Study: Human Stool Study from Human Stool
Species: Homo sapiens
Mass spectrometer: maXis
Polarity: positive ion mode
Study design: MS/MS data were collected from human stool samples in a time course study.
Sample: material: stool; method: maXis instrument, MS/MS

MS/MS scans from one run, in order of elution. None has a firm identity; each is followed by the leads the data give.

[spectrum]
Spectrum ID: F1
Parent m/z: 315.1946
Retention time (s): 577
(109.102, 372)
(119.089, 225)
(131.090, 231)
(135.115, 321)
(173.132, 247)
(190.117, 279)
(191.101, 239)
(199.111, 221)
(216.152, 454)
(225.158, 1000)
Best ion formula, uncertain: C20H27O3+. Some main peaks are unassigned, so the spectrum may be mixed.

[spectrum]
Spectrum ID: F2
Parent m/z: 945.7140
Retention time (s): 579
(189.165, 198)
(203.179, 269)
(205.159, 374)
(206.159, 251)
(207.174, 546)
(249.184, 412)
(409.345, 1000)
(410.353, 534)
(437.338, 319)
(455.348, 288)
Best ion formula, uncertain: C60H97O8+. Estimated probability 0.56.
Peak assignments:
  189.165: C14H21+
  203.179: C15H23+
  205.159: C14H21O+
  207.174: C14H23O+
  249.184: C16H25O2+
  409.345: C29H45O+
  410.353: C29H46O+•

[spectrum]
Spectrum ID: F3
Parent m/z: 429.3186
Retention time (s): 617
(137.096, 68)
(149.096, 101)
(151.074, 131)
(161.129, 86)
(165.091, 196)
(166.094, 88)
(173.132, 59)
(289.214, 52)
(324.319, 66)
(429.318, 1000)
Low-mass fragments fit 173.132 C13H17+, 149.096 C10H13O+. No confident formula. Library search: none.

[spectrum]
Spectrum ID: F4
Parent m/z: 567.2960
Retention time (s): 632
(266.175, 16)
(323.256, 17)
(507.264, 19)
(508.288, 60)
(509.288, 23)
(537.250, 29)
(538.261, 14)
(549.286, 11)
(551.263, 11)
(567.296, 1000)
Precursor loses H2O to 549.286. Ranked ion formulas (unconfirmed): C34H39N4O4+ 0.11; C32H38F3N4O2+ 0.09. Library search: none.

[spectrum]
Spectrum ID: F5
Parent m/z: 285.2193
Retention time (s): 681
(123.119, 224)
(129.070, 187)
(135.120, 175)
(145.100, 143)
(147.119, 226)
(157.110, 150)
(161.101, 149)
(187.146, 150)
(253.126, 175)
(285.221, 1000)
Best ion formula, uncertain: C20H29O+. This scan alone may not settle the call. Some main peaks are unassigned, so the spectrum may be mixed.

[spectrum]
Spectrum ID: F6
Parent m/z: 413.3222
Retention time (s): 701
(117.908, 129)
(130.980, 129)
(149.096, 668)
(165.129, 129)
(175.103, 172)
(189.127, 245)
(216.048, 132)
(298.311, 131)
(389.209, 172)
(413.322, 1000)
No confident formula. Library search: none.

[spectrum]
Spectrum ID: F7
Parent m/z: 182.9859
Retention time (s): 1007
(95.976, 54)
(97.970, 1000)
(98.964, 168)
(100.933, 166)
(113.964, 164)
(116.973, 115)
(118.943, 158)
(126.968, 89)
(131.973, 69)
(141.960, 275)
Likely inorganic or metal-containing ion. Estimated probability 0.80.
